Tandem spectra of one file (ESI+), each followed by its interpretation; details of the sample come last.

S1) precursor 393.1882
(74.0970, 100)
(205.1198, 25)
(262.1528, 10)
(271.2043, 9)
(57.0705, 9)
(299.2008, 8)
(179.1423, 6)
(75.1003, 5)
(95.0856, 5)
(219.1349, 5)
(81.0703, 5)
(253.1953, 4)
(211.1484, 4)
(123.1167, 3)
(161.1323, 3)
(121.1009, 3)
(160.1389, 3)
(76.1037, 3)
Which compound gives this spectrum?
Best ion formula, uncertain: C19H30NaO7+. Another ion of the same compound would help confirm this. Much of the strong signal is not assigned to this ion. Retention 395 s.

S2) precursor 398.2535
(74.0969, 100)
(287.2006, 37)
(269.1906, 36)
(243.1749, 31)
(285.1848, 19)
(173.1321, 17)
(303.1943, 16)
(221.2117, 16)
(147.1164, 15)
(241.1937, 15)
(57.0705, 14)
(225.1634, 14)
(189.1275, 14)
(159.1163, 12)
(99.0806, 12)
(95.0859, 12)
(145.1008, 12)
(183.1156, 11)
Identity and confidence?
Best ion formula, uncertain: C21H36NO6+. Confidence 0.79. Retention 393 s.

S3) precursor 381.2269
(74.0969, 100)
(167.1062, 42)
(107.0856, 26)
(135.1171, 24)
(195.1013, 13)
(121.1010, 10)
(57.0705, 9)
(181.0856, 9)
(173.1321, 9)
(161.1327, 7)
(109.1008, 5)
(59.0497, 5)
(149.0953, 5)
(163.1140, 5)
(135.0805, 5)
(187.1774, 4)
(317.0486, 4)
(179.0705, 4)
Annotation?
Likely formula C21H32O6 ([M+H]+, ion C21H33O6+). This scan alone may not settle the call. Confidence 0.70. Retention 379 s.

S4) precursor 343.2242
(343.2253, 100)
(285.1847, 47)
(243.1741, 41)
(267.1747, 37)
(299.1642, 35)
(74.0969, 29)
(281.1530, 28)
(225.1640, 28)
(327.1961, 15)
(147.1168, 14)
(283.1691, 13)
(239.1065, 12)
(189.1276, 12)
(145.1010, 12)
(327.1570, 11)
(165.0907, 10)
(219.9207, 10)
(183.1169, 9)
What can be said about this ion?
The ion is C20H32NaO3+. Another ion of the same compound would help confirm this. Retention 391 s.

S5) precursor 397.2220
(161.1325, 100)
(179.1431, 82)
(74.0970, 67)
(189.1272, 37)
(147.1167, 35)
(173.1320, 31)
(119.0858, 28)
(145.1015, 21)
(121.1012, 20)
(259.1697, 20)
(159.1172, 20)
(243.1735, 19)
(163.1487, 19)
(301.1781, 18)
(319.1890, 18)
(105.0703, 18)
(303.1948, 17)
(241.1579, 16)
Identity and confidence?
Likely formula C21H32O7 ([M+H]+, ion C21H33O7+). Confidence 0.75. Retention 390 s.

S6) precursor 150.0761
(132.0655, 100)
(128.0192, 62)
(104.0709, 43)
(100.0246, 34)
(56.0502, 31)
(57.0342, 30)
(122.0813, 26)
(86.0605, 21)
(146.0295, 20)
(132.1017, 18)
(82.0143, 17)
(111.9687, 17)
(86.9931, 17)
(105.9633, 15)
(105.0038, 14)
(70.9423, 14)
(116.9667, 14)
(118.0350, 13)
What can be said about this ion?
Likely formula C5H11NO4 ([M+H]+, ion C5H12NO4+). Much of the strong signal is not assigned to this ion. Retention 382 s.

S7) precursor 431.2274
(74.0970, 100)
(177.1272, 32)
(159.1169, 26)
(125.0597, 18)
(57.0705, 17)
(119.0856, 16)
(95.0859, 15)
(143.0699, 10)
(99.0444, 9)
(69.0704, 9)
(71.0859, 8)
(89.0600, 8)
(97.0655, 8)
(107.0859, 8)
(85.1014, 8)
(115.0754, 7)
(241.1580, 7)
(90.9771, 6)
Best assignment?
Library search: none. No confident formula. Low-mass fragments fit 159.1169 C12H15+, 125.0597 C7H9O2+, 119.0856 C9H11+. Retention 398 s.

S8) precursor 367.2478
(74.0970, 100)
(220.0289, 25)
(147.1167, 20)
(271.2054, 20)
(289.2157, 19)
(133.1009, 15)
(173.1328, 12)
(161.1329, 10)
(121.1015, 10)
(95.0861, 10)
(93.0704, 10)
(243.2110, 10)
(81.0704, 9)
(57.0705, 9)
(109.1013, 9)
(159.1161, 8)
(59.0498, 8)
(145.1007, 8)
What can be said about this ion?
Best ion formula, uncertain: C21H35O5+. Much of the strong signal is not assigned to this ion. Retention 383 s.

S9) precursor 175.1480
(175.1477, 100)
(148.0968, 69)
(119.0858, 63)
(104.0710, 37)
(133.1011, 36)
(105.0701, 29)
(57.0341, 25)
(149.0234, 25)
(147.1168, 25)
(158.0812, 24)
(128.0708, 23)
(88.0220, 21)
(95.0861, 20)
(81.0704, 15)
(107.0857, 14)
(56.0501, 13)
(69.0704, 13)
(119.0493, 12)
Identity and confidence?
Best ion formula, uncertain: C13H19+. Retention 408 s.

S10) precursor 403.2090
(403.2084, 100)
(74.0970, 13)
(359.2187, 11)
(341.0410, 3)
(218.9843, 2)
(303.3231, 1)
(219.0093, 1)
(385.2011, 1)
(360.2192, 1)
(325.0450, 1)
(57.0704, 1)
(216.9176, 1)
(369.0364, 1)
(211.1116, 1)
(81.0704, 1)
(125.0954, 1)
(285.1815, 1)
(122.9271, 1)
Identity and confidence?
The ion is C21H32NaO6+. This scan alone may not settle the call. Retention 391 s.

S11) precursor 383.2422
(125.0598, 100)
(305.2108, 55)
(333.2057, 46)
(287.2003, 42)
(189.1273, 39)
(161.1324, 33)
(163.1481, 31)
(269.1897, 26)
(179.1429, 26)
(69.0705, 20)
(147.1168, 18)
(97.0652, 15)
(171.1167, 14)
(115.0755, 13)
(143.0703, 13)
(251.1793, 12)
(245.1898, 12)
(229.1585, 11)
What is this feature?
Likely formula C21H34O6 ([M+H]+, ion C21H35O6+). Confidence 0.88. Retention 406 s.

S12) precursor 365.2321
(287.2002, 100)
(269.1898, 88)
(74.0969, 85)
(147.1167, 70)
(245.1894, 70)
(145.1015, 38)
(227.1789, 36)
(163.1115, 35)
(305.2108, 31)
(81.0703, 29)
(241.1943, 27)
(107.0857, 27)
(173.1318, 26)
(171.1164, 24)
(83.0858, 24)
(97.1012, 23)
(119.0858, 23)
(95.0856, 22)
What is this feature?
Likely formula C21H32O5 ([M+H]+, ion C21H33O5+). Confidence 0.90. Retention 386 s.

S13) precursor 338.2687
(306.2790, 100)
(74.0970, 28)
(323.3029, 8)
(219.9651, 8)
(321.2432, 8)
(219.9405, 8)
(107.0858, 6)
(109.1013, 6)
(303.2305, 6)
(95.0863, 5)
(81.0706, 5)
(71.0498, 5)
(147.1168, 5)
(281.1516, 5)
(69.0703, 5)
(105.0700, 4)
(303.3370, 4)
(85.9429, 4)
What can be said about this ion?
The ion is C20H36NO3+. Retention 401 s.

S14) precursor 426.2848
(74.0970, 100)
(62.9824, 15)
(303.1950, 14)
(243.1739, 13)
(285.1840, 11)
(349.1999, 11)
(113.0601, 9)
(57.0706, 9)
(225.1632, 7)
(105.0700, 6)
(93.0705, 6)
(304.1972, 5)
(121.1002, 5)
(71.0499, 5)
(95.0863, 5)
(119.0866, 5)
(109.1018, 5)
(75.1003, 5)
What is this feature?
Best ion formula, uncertain: C23H40NO6+. Confidence 0.61. Retention 391 s.

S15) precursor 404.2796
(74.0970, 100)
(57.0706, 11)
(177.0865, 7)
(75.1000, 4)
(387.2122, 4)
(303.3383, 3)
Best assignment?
Best ion formula, uncertain: C24H38NO4+. Another ion of the same compound would help confirm this. Confidence 0.61. Retention 397 s.

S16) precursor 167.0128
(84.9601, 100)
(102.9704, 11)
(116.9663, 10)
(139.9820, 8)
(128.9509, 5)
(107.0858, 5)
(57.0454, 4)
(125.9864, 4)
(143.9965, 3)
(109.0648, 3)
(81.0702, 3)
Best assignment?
Reads as inorganic or metal-containing ion. Confidence 0.80. Retention 380 s.

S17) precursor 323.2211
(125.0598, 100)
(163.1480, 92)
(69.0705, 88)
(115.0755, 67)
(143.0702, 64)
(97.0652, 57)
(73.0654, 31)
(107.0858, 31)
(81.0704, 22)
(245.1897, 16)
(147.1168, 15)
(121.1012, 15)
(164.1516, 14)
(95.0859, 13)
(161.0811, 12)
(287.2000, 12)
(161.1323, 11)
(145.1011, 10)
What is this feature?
Best ion formula, uncertain: C19H31O4+. Confidence 0.76. Retention 404 s.

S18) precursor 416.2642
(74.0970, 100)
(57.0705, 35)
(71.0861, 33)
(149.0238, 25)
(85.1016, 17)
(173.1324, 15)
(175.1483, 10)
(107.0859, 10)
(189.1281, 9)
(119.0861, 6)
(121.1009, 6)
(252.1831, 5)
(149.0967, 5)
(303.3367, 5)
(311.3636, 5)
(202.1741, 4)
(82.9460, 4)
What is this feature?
Best ion formula, uncertain: C21H38NO7+. Another ion of the same compound would help confirm this. Confidence 0.75. Retention 390 s.

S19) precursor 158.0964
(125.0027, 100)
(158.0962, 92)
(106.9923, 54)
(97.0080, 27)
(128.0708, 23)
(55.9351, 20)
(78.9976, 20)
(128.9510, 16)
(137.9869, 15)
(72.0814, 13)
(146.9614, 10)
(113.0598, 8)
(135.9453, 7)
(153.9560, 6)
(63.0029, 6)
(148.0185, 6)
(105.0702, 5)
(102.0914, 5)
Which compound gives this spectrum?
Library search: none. No confident formula. Low-mass fragments fit 105.0702 C8H9+. Retention 393 s.

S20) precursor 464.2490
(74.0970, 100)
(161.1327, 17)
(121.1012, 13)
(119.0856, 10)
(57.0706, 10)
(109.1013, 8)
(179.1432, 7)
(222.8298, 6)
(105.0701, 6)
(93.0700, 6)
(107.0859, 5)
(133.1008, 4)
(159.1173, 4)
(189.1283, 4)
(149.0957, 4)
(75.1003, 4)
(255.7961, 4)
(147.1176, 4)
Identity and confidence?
Best ion formula, uncertain: C21H38NO10+. Confidence 0.79. Retention 395 s.

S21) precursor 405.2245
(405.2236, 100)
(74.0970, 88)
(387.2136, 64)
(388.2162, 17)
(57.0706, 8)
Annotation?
Likely formula C21H34O6 ([M+Na]+, ion C21H34NaO6+). Retention 394 s.

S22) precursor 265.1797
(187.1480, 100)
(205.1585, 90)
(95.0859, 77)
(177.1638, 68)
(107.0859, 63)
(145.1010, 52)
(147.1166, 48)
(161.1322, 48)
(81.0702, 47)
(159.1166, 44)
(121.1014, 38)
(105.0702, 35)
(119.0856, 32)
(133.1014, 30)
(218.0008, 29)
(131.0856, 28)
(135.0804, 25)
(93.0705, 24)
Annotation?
Likely formula C16H24O3 ([M+H]+, ion C16H25O3+). Confidence 0.85. Retention 391 s.

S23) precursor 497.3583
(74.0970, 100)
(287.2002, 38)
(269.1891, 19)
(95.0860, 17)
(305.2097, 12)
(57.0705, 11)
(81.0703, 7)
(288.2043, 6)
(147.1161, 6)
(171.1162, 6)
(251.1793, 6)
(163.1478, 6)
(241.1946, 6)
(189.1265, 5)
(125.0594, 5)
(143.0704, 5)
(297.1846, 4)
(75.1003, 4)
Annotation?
Best ion formula, uncertain: C27H49N2O6+. Another ion of the same compound would help confirm this. Confidence 0.69. Retention 378 s.

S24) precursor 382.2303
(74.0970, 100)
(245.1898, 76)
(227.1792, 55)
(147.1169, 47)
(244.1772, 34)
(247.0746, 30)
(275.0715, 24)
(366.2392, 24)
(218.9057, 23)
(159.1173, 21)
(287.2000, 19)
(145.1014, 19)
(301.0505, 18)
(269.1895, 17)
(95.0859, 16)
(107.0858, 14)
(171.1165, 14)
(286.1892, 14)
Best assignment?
Best ion formula, uncertain: C21H33O6+. The selected precursor is its M+1 isotope peak. Confidence 0.68. Retention 392 s.

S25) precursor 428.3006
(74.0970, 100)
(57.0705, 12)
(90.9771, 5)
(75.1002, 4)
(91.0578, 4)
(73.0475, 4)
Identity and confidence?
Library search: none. Candidate ion formulas, none certain: C23H42NO6+ (40% of fragment height). Low-mass fragments fit 74.0970 C4H12N+. Retention 381 s.

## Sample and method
Source given for the study: environmental samples
Mass spectrometer: Q Exactive HF
Preparation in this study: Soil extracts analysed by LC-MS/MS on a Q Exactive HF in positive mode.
Setting: forest
Material: forest soil
Method: positive mode LC-MS/MS, Q Exactive HF
Data set: Tuebingen Forest Soil Meta-Metabolome
